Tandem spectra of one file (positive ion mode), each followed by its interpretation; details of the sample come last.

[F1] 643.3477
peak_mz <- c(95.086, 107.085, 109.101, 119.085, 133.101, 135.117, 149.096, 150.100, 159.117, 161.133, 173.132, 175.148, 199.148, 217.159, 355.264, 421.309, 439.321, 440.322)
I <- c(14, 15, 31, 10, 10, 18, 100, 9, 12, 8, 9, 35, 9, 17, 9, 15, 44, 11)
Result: Tentative formulas, best first: C36H51O10+, score 0.59. Top candidate: [M+H]+ of C36H50O10. Assuming C36H51O10+: main product ions: 439.321 C29H43O3+, 421.309 C29H41O2+, 355.264 C24H35O2+, 217.159 C15H21O+, 199.148 C15H19+, 175.148 C13H19+, 173.132 C13H17+, 161.133 C12H17+, 159.117 C12H15+, 149.096 C10H13O+, 135.117 C10H15+, 133.101 C10H13+, 119.085 C9H11+, 109.101 C8H13+, 107.085 C8H11+, 95.086 C7H11+. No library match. It comes off at 4.2 min.

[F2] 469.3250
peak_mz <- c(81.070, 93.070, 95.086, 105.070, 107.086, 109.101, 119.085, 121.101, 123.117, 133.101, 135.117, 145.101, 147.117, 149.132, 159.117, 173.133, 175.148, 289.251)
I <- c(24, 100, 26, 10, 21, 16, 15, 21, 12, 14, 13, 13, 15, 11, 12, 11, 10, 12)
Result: By mass alone: 173.133 C13H17+, 159.117 C12H15+, 149.132 C11H17+, 147.117 C11H15+, 145.101 C11H13+, 135.117 C10H15+, 133.101 C10H13+, 123.117 C9H15+, 119.085 C9H11+, 109.101 C8H13+, 107.086 C8H11+, 105.070 C8H9+, 95.086 C7H11+, 93.070 C7H9+, 81.070 C6H9+. Tentative formulas, best first: C25H45N2O6+, score 0.31. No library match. It comes off at 4.2 min.

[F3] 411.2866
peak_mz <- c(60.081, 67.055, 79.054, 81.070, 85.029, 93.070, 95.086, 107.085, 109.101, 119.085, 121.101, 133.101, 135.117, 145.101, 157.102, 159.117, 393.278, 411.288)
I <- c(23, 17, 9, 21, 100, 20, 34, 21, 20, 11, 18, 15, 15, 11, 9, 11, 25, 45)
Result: Ion formula probably C27H39O3+. (p = 0.78). It comes off at 4.2 min.
Peak assignments: m/z 411.288 C27H39O3+ (precursor) | m/z 393.278 C27H37O2+ loss of H2O | m/z 159.117 C12H15+ | m/z 157.102 C12H13+ | m/z 145.101 C11H13+ | m/z 135.117 C10H15+ | m/z 133.101 C10H13+ | m/z 119.085 C9H11+ | m/z 109.101 C8H13+ | m/z 107.085 C8H11+ | m/z 95.086 C7H11+ | m/z 93.070 C7H9+ | m/z 85.029 C4H5O2+ | m/z 81.070 C6H9+ | m/z 79.054 C6H7+ | m/z 67.055 C5H7+

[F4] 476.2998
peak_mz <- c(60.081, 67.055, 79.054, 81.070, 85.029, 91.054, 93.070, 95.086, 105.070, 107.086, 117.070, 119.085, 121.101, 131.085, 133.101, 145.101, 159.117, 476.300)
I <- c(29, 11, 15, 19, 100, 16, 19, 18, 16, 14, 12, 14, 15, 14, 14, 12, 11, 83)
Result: Tentatively the lipid CAR 20:6;O2 (C27H41NO6, [M+H]+). (p = 0.70). It comes off at 4.2 min.
Peak assignments: m/z 476.300 C27H42NO6+ (precursor) | m/z 159.117 C12H15+ | m/z 145.101 C11H13+ | m/z 133.101 C10H13+ | m/z 131.085 C10H11+ | m/z 119.085 C9H11+ | m/z 117.070 C9H9+ | m/z 107.086 C8H11+ | m/z 105.070 C8H9+ | m/z 95.086 C7H11+ | m/z 93.070 C7H9+ | m/z 91.054 C7H7+ | m/z 85.029 C4H5O2+ | m/z 81.070 C6H9+ | m/z 79.054 C6H7+ | m/z 67.055 C5H7+ | m/z 60.081 C3H10N+

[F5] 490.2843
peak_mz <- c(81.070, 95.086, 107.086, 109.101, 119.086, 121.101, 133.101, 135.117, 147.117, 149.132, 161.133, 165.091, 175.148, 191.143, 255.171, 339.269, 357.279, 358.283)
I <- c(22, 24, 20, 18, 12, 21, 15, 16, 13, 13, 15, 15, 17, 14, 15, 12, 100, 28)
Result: Ion formula probably C24H44NO7S+. (p = 0.80). It comes off at 4.2 min.
Peak assignments: m/z 191.143 C13H19O+ | m/z 175.148 C13H19+ | m/z 165.091 C10H13O2+ | m/z 161.133 C12H17+ | m/z 149.132 C11H17+ | m/z 147.117 C11H15+ | m/z 135.117 C10H15+ | m/z 133.101 C10H13+ | m/z 119.086 C9H11+ | m/z 109.101 C8H13+ | m/z 107.086 C8H11+ | m/z 95.086 C7H11+ | m/z 81.070 C6H9+

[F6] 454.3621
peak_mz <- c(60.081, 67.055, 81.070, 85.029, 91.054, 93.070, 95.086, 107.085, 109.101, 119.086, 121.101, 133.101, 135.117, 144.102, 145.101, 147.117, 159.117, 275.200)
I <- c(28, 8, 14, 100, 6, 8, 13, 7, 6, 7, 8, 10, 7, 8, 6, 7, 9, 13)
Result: By mass alone: 159.117 C12H15+, 147.117 C11H15+, 145.101 C11H13+, 135.117 C10H15+, 133.101 C10H13+, 119.086 C9H11+, 109.101 C8H13+, 107.085 C8H11+, 95.086 C7H11+, 93.070 C7H9+, 91.054 C7H7+, 85.029 C4H5O2+, 81.070 C6H9+, 67.055 C5H7+, 60.081 C3H10N+. Possible markers: 85.029 (the acylcarnitine marker). Tentative formulas, best first: C25H48N3O4+, score 0.11. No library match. It comes off at 4.2 min.

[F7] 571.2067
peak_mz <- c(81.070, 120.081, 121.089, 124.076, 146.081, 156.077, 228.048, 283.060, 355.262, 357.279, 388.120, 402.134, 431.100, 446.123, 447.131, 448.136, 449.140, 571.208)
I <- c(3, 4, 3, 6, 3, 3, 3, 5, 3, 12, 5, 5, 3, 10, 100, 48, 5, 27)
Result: Ion formula probably C32H31N2O8+. Another ion of the same compound would help confirm this. (p = 0.57). It comes off at 4.3 min.
Peak assignments: m/z 571.208 C32H31N2O8+ (precursor) | m/z 447.131 C25H21NO7+• | m/z 446.123 C25H20NO7+ loss of C7H11NO | m/z 402.134 C24H20NO5+ loss of C8H11NO3 | m/z 388.120 C23H18NO5+ loss of C9H13NO3 | m/z 283.060 C16H11O5+ | m/z 124.076 C7H10NO+

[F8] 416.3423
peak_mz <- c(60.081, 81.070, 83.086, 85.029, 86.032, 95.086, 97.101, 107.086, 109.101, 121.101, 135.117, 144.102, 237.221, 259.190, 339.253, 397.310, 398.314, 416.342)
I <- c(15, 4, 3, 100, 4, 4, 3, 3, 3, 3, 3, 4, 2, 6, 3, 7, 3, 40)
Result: By mass alone: 85.029 C4H5O2+, 60.081 C3H10N+. Possible markers: 85.029 (the acylcarnitine marker). No formula scored well. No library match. It comes off at 4.3 min.

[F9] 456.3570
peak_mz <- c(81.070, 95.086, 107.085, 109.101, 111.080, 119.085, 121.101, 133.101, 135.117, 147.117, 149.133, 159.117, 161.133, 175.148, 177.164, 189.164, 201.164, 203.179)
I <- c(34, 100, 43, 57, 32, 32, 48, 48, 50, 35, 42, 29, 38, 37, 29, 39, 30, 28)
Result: By mass alone: 161.133 C12H17+, 159.117 C12H15+, 149.133 C11H17+, 147.117 C11H15+, 135.117 C10H15+, 133.101 C10H13+, 119.085 C9H11+, 109.101 C8H13+, 107.085 C8H11+, 95.086 C7H11+, 81.070 C6H9+. Tentative formulas, best first: C28H46N3O2+, score 0.25. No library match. It comes off at 4.4 min.

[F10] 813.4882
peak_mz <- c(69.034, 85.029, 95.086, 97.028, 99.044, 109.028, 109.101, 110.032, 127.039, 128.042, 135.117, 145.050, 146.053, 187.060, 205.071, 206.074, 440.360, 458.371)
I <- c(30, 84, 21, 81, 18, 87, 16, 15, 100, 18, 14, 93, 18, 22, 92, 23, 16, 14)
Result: By mass alone: 135.117 C10H15+, 109.101 C8H13+, 95.086 C7H11+, 85.029 C4H5O2+, 69.034 C4H5O+. No formula scored well. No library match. It comes off at 4.4 min.

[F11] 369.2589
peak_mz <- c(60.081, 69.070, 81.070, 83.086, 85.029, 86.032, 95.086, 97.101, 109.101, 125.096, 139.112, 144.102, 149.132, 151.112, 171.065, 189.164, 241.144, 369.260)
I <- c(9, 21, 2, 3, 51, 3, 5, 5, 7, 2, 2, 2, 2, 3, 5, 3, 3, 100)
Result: Ion formula probably C19H38NaO5+. (p = 0.54). It comes off at 4.4 min.
Peak assignments: m/z 369.260 C19H38NaO5+ (precursor) | m/z 189.164 C14H21+ loss of C5H17NaO5 | m/z 151.112 C10H15O+ | m/z 149.132 C11H17+ | m/z 139.112 C9H15O+ | m/z 125.096 C8H13O+ | m/z 109.101 C8H13+ | m/z 97.101 C7H13+ | m/z 95.086 C7H11+ | m/z 85.029 C4H5O2+ | m/z 83.086 C6H11+ | m/z 81.070 C6H9+ | m/z 69.070 C5H9+

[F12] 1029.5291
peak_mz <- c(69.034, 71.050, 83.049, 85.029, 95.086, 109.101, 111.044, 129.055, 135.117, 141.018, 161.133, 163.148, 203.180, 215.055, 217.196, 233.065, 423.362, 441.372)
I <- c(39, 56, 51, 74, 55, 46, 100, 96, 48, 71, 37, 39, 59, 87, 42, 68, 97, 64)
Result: By mass alone: 163.148 C12H19+, 161.133 C12H17+, 135.117 C10H15+, 109.101 C8H13+, 95.086 C7H11+, 85.029 C4H5O2+, 71.050 C4H7O+, 69.034 C4H5O+. No formula scored well. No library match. It comes off at 4.4 min.

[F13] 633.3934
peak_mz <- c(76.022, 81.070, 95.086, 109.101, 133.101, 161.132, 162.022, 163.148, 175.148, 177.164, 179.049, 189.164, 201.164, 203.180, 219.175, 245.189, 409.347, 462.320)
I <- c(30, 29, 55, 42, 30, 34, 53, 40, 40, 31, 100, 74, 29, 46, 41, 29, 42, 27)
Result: Likely formula C35H56N2O6S ([M+H]+, ion C35H57N2O6S+). (p = 0.71). It comes off at 4.5 min.
Peak assignments: m/z 462.320 C27H44NO5+ loss of C8H13NOS | m/z 409.347 C29H45O+ | m/z 245.189 C17H25O+ | m/z 219.175 C15H23O+ | m/z 203.180 C15H23+ | m/z 201.164 C15H21+ | m/z 189.164 C14H21+ | m/z 177.164 C13H21+ | m/z 175.148 C13H19+ | m/z 163.148 C12H19+ | m/z 162.022 C5H8NO3S+ | m/z 161.132 C12H17+ | m/z 133.101 C10H13+ | m/z 109.101 C8H13+ | m/z 95.086 C7H11+ | m/z 81.070 C6H9+ | m/z 76.022 C2H6NS+

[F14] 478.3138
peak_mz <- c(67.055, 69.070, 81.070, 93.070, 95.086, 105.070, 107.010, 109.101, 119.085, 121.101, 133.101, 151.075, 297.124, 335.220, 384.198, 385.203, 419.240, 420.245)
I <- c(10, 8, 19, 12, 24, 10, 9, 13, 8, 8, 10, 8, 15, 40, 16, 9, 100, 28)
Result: Tentatively the lipid CAR 18:2;O2 (C25H45NO6, [M+Na]+). (p = 0.51). It comes off at 4.5 min.
Peak assignments: m/z 419.240 C22H36NaO6+ loss of C3H9N | m/z 335.220 C18H32NaO4+ loss of C7H13NO2 | m/z 151.075 C9H11O2+ | m/z 133.101 C10H13+ | m/z 119.085 C9H11+ | m/z 109.101 C8H13+ | m/z 107.010 C4H4NaO2+ | m/z 105.070 C8H9+ | m/z 95.086 C7H11+ | m/z 93.070 C7H9+ | m/z 81.070 C6H9+ | m/z 69.070 C5H9+ | m/z 67.055 C5H7+

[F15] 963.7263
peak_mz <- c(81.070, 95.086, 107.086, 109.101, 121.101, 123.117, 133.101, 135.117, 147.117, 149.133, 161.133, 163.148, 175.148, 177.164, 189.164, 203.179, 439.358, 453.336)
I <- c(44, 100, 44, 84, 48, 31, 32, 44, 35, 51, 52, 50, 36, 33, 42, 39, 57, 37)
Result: By mass alone: 163.148 C12H19+, 161.133 C12H17+, 149.133 C11H17+, 147.117 C11H15+, 135.117 C10H15+, 133.101 C10H13+, 123.117 C9H15+, 109.101 C8H13+, 107.086 C8H11+, 95.086 C7H11+, 81.070 C6H9+. No formula scored well. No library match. It comes off at 4.6 min.

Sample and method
Organism: Mus musculus
Instrument: Q Exactive
Study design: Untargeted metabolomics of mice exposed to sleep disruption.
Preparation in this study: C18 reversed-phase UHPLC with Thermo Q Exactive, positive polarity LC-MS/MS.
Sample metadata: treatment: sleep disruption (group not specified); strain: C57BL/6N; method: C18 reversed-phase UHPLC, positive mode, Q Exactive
Data set: ONR MouseStudy
